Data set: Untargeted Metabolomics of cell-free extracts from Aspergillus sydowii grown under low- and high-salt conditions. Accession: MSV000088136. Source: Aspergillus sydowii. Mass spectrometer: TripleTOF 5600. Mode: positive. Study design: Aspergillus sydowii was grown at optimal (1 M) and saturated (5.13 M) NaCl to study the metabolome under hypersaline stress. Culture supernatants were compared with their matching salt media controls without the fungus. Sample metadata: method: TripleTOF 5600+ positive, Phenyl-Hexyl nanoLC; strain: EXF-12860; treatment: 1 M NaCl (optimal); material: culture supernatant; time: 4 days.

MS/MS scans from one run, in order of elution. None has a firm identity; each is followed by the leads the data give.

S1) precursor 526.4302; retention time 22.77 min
89.0605/13 133.0861/30 177.1125/21 221.1344/6 239.1476/6 [C10H23O6+] 265.1607/4 283.1882/5 327.2027/100 [C14H31O8+] 351.1216/10 351.1373/8 369.1302/4 369.1516/5 439.1743/15 439.2080/7 444.8078/2 475.2046/2 509.4159/6 526.4354/5 [precursor]
Assignment: Likely formula C27H56O8 ([M+NH4]+, ion C27H60NO8+). Class: Organooxygen compounds. Confidence 0.86.

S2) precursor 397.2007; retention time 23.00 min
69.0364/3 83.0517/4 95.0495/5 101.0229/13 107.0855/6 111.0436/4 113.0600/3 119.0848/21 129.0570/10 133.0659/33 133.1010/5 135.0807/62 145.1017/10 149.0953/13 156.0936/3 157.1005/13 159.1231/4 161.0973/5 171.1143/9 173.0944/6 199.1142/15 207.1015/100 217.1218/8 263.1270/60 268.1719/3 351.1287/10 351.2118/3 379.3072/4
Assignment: Small ions: 145.1017 C11H13+, 107.0855 C8H11+.

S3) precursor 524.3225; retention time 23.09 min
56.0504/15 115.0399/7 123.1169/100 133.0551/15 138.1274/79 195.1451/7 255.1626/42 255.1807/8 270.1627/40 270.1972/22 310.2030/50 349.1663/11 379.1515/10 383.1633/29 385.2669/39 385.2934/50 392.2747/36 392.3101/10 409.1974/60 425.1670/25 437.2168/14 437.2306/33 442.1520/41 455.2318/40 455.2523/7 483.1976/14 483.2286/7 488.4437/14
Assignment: Small ions: 123.1169 C9H15+, 56.0504 C3H6N+.

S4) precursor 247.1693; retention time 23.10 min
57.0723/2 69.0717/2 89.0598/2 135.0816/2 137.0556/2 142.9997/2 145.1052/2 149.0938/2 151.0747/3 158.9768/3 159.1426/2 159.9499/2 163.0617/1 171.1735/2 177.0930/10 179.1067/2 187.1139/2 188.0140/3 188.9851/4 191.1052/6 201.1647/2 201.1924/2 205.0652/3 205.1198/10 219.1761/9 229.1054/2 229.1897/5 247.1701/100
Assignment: Ion formula probably C16H23O2+.

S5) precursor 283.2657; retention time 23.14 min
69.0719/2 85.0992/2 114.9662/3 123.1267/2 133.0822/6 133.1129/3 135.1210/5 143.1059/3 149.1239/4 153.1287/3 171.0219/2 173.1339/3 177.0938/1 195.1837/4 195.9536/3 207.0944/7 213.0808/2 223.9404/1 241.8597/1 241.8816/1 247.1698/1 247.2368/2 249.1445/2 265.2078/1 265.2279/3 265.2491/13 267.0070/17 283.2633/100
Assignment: Ion formula probably C18H35O2+. A better scan would help confirm this.

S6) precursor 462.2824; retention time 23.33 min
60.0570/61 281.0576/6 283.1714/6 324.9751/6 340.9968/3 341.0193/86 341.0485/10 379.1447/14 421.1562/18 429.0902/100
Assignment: Likely siloxane background ion. Confidence 0.95.

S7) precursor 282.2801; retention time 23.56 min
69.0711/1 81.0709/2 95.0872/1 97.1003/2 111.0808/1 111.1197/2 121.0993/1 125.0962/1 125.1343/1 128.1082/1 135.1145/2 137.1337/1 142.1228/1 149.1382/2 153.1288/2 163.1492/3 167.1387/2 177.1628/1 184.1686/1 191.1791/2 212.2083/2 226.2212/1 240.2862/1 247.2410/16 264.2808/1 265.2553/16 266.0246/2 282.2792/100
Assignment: Composition C18H36NO+; not identified further.

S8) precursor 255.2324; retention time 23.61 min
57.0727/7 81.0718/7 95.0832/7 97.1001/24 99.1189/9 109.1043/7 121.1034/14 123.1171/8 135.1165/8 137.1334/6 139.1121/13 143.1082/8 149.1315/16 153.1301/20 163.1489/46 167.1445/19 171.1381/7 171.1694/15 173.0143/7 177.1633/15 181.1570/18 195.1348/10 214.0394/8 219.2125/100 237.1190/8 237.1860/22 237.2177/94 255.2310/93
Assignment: Likely formula C16H30O2 ([M+H]+, ion C16H31O2+).

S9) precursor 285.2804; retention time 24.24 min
57.0734/5 71.0864/6 [C5H11+] 81.0701/2 85.1049/4 89.0604/3 95.0873/3 135.1215/3 137.1302/2 145.1190/6 159.1381/13 [C9H19O2+] 197.9230/3 221.1248/3 221.2291/2 225.1649/2 229.2139/4 237.2265/4 239.1608/3 239.2059/2 239.2380/4 [C16H31O+] 240.2413/2 243.8868/6 257.2484/100 [C16H33O2+] 267.1416/7 267.1846/3 267.1999/4 268.9803/2 285.2799/68 [precursor]
Assignment: [M+H]+ of C18H36O2; probably ethyl hexadecanoate, CCCCCCCCCCCCCCCC(=O)OCC or a near isomer. Class: Fatty Acyls. Confidence 0.89.
Ranked candidates for C18H36O2 [M+H]+: ethyl hexadecanoate, CCCCCCCCCCCCCCCC(=O)OCC: 0.35; stearic acid, CCCCCCCCCCCCCCCCCC(=O)O: 0.05; something else: 0.60

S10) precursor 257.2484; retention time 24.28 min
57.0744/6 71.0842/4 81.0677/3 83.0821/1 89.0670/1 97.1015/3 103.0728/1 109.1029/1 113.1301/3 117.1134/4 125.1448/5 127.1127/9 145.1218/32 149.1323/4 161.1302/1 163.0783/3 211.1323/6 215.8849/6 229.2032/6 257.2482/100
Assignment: Likely formula C16H32O2 ([M+H]+, ion C16H33O2+).

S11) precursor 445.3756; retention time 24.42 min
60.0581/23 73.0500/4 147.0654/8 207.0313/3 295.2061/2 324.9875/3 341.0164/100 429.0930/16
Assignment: Likely siloxane background ion. Confidence 0.95.

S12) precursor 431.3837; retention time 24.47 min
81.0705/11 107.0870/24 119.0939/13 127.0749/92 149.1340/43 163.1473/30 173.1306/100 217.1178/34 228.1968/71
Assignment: Small ions: 149.1340 C11H17+, 107.0870 C8H11+, 81.0705 C6H9+.

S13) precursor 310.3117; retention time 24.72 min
69.0705/1 [C5H9+] 95.0792/1 97.1027/3 [C7H13+] 100.0778/1 109.0994/2 111.1150/2 113.1010/3 114.0925/2 [C6H12NO+] 121.1053/1 135.1138/4 139.1148/3 149.0223/1 149.1340/3 [C11H17+] 177.1632/2 219.2084/4 222.1534/1 223.2135/2 226.2155/2 [C14H28NO+] 247.1751/1 251.2229/2 254.2494/3 [C16H32NO+] 268.2917/2 269.2863/1 275.2442/2 275.2708/11 292.1078/2 293.2844/27 [C20H37O+] 310.3120/100 [precursor]
Assignment: Likely formula C20H39NO ([M+H]+, ion C20H40NO+). Confidence 0.75.

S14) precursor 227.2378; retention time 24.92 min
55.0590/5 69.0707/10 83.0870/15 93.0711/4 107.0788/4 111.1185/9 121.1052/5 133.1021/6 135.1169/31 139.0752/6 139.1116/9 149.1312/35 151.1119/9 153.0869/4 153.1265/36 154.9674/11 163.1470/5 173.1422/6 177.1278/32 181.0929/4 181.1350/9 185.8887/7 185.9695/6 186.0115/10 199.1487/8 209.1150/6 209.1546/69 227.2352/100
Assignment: Likely formula C15H30O ([M+H]+, ion C15H31O+).

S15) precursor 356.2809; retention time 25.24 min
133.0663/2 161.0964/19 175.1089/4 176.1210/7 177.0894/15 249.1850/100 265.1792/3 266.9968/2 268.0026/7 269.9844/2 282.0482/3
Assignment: Ion formula probably C20H38NO4+. A better scan would help confirm this. Some main peaks are unassigned, so the spectrum may be mixed.

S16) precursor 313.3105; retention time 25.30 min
57.0731/3 71.0866/3 83.0886/5 85.1062/3 91.0545/15 123.1148/4 139.1128/3 149.0230/36 173.1512/4 180.0126/3 184.8892/5 201.0166/3 205.0810/9 209.0241/3 223.0624/4 223.0867/4 225.0253/4 225.0683/3 237.2211/5 246.0093/4 257.2434/11 267.2540/4 272.2669/4 277.2175/7 285.2787/100 [C18H37O2+] 295.2171/4 295.2375/4 313.3137/49 [precursor]
Assignment: Ion formula probably C20H41O2+. Confidence 0.70.
Ranked candidates for C20H40O2 [M+H]+: ethyl stearate, CCCCCCCCCCCCCCCCCC(=O)OCC: 0.43; something else: 0.57

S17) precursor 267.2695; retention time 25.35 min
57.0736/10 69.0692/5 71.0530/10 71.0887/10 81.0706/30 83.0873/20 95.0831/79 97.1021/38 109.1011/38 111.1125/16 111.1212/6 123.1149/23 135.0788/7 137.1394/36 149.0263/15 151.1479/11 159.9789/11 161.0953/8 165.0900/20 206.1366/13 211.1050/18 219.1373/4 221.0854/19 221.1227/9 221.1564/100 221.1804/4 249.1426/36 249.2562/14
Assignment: Small ions: 109.1011 C8H13+, 97.1021 C7H13+, 81.0706 C6H9+, 69.0692 C5H9+.

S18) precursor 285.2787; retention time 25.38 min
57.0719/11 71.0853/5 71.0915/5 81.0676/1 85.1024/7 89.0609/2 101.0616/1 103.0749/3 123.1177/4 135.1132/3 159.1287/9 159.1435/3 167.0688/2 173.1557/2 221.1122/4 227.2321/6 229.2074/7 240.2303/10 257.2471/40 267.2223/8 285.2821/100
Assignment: Precursor loses C2H4 to 257.2471. Small ions: 89.0609 C4H9O2+, 85.1024 C6H13+, 71.0853 C5H11+. Ranked ion formulas (unconfirmed): C18H37O2+ (35% of fragment height).

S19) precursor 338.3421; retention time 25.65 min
83.0856/1 [C6H11+] 95.0854/1 [C7H11+] 100.0772/1 121.1015/1 [C9H13+] 123.1175/1 [C9H15+] 128.1063/2 [C7H14NO+] 135.1165/2 [C10H15+] 142.1200/1 149.1309/1 156.1389/2 [C9H18NO+] 177.1649/1 [C13H21+] 191.1793/2 198.1817/1 212.1975/2 221.2237/1 226.2224/1 237.2616/1 240.2318/3 [C15H30NO+] 247.2416/2 251.2351/1 254.2430/2 254.2568/1 279.2670/1 [C19H35O+] 281.0449/2 282.2746/1 303.3055/17 [C22H39+] 321.3156/24 [C22H41O+] 338.3423/100 [precursor]
Assignment: Likely the lipid FA 22:1 amide (C22H43NO, [M+H]+). Confidence 0.71.
